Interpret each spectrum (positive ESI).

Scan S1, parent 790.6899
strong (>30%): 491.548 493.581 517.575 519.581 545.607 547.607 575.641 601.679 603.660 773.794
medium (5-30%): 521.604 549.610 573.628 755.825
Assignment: The ion is C49H92NO6+. A better scan would help confirm this. RT = 67.9 min

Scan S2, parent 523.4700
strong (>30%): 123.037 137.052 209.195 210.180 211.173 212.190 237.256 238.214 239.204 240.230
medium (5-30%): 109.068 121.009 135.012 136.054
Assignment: Ion formula probably C33H63O4+. A better scan would help confirm this. RT = 68.7 min

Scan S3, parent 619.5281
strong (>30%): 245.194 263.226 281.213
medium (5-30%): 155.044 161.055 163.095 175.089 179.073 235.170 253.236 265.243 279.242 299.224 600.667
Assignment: Ion formula probably C39H71O5+. A better scan would help confirm this. Much of the strong signal is not assigned to this ion. RT = 68.2 min

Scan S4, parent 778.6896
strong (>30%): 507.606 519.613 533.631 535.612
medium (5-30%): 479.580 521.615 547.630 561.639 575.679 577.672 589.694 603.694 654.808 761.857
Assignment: The ion is C48H92NO6+. A better scan would help confirm this. RT = 68.1 min

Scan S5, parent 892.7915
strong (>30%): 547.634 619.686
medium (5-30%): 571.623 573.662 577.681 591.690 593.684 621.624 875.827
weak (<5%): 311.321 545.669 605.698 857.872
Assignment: Ion formula probably C55H106NO7+. A better scan would help confirm this. RT = 68.3 min

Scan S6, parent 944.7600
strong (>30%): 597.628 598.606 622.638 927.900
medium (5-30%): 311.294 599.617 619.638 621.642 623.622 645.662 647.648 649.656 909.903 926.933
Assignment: Ion formula probably C61H100NO6+. What was isolated is the M+2 isotope of that ion. RT = 68.4 min

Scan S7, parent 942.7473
strong (>30%): 597.597 [C42H77O+] 925.882
medium (5-30%): 595.617 [C43H79+] 599.632 621.633 [C45H81+] 623.621 645.606 [C42H79NO3+•] 647.621 669.679 907.887 924.997
weak (<5%): 337.350 643.612 923.925
Assignment: Ion C61H100NO6+, likely [M+NH4]+ of C61H96O6; structure open. A better scan would help confirm this. RT = 68.1 min

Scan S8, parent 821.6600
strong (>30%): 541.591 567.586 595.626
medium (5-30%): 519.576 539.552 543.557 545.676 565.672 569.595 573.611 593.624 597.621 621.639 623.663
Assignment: Ion formula probably C51H90NaO6+. A better scan would help confirm this. RT = 68.0 min

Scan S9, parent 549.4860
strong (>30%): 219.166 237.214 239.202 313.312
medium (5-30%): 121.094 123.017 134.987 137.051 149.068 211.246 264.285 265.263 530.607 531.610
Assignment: The ion is C35H65O4+. A better scan would help confirm this. Much of the strong signal is not assigned to this ion. RT = 67.8 min

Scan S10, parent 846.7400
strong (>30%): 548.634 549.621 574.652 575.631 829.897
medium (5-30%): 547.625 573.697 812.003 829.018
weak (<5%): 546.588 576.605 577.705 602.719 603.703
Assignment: Ion formula probably C53H98NO6+. What was isolated is the M+2 isotope of that ion. RT = 68.8 min

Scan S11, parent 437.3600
strong (>30%): 95.085 [C7H11+] 97.101 [C7H13+] 99.080 [C6H11O+] 109.101 [C8H13+] 121.101 [C9H13+] 135.117 [C10H15+] 265.252 [C18H33O+] 437.362 [precursor]
medium (5-30%): 93.070 [C7H9+] 107.085 [C8H11+] 111.117 [C8H15+] 123.117 [C9H15+] 149.132 [C11H17+] 247.242 [C18H31+]
Assignment: Ion formula probably C27H49O4+. RT = 67.8 min

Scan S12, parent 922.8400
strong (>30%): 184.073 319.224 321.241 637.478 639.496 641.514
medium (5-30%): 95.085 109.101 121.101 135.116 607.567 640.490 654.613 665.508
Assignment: Low-mass fragments fit 135.116 C10H15+, 121.101 C9H13+, 109.101 C8H13+, 95.085 C7H11+. RT = 68.4 min

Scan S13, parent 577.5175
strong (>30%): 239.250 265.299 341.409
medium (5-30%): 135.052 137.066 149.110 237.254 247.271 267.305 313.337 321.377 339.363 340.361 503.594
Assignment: Ion formula probably C37H69O4+. Much of the strong signal is not assigned to this ion. RT = 68.2 min

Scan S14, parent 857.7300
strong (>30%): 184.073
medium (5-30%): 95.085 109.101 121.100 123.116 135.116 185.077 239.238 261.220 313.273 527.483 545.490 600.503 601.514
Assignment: Low-mass fragments fit 135.116 C10H15+, 123.116 C9H15+, 121.100 C9H13+, 109.101 C8H13+, 95.085 C7H11+. RT = 68.0 min

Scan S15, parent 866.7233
strong (>30%): 521.554 547.556 593.602 [C43H77+] 849.784
medium (5-30%): 519.558 545.553 551.616 565.564 569.570 595.548 599.600 601.594 [C41H77O2+] 621.564 831.785
Assignment: Ion formula probably C55H96NO6+. RT = 68.2 min

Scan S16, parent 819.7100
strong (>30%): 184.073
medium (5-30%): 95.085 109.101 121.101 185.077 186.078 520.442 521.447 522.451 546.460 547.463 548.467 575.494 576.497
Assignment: Low-mass fragments fit 121.101 C9H13+, 109.101 C8H13+, 95.085 C7H11+. RT = 68.0 min

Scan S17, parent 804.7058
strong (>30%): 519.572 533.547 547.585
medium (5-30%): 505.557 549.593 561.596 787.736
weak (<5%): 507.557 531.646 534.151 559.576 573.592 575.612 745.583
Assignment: The ion is C50H94NO6+. A better scan would help confirm this. RT = 68.2 min

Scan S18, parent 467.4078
strong (>30%): 95.085 [C7H11+] 155.143 [C10H19O+] 467.409 [precursor]
medium (5-30%): 97.101 [C7H13+] 109.101 [C8H13+] 123.117 [C9H15+] 137.132 [C10H17+] 239.237 [C16H31O+]
weak (<5%): 111.117 [C8H15+] 127.112 [C8H15O+] 165.164 [C12H21+] 183.174 [C12H23O+] 211.205 [C14H27O+] 221.226 [C16H29+]
Assignment: Ion formula probably C29H55O4+. RT = 68.6 min

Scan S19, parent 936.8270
strong (>30%): 601.519 603.535 [C39H71O4+] 605.550 [C39H73O4+]
medium (5-30%): 95.085 [C7H11+] 97.101 [C7H13+] 109.101 [C8H13+] 121.101 [C9H13+] 123.117 [C9H15+] 125.096 [C8H13O+] 135.117 [C10H15+] 245.226 [C18H29+] 263.237 [C18H31O+] 265.252 [C18H33O+] 341.305 [C21H41O3+]
Assignment: Ion C57H110NO8+, likely [M+NH4]+ of C57H106O8; structure open. RT = 67.8 min

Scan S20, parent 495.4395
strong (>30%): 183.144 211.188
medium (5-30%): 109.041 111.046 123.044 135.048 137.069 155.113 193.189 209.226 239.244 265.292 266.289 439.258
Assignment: The ion is C31H59O4+. A better scan would help confirm this. Much of the strong signal is not assigned to this ion. RT = 68.6 min

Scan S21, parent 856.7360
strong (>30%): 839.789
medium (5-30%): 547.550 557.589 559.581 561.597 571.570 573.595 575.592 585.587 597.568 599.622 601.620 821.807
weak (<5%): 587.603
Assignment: Ion formula probably C54H98NO6+. RT = 68.7 min

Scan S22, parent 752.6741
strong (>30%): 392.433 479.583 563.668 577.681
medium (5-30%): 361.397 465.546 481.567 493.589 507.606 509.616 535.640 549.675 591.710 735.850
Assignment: The ion is C46H90NO6+. A better scan would help confirm this. RT = 68.1 min

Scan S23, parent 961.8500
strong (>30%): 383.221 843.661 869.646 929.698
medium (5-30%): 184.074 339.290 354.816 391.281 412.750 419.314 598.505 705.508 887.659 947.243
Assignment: Ion formula probably C59H113N2O7+. Another ion of the same compound would help confirm this. RT = 67.9 min

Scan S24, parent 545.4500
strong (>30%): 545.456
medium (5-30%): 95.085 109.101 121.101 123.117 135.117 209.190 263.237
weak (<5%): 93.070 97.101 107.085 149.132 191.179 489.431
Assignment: Low-mass fragments fit 149.132 C11H17+, 135.117 C10H15+, 123.117 C9H15+, 121.101 C9H13+, 109.101 C8H13+, 107.085 C8H11+, 97.101 C7H13+, 95.085 C7H11+, 93.070 C7H9+. Candidate ion formulas, none certain: C30H61N2O6+ 0.46. RT = 68.9 min

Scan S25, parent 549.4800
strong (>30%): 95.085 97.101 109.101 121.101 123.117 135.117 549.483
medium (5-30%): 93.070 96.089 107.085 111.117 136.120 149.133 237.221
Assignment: Low-mass fragments fit 149.133 C11H17+, 135.117 C10H15+, 123.117 C9H15+, 121.101 C9H13+, 111.117 C8H15+, 109.101 C8H13+, 107.085 C8H11+, 97.101 C7H13+, 95.085 C7H11+, 93.070 C7H9+. RT = 68.8 min

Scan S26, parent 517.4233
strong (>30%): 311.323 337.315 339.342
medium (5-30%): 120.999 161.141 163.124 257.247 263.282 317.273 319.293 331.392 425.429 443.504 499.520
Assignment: The ion is C33H57O4+. A better scan would help confirm this. Much of the strong signal is not assigned to this ion. RT = 68.1 min

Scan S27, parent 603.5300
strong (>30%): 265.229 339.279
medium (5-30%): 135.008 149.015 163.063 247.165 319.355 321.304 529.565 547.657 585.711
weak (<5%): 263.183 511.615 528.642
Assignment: The ion is C39H71O4+. A better scan would help confirm this. Much of the strong signal is not assigned to this ion. RT = 68.7 min

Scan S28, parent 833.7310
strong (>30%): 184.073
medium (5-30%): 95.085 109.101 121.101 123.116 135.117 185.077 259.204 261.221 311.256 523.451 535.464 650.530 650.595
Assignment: Low-mass fragments fit 135.117 C10H15+, 123.116 C9H15+, 121.101 C9H13+, 109.101 C8H13+, 95.085 C7H11+. RT = 68.6 min

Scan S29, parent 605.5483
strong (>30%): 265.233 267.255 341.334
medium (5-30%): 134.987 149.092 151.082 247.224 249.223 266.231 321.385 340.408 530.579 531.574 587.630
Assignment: The ion is C39H73O4+. A better scan would help confirm this. Much of the strong signal is not assigned to this ion. RT = 68.7 min

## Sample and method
Organism or sample type: Papio anubis
Instrument: LTQ Orbitrap Velos (Thermo Scientific)
Material: fetal cardiac tissue
Study: MetaboLights MTBLS426 - GNPS Sexual dimorphism in the fetal cardiac response to maternal nutrient restriction.
Keywords: Papio anubis
MassIVE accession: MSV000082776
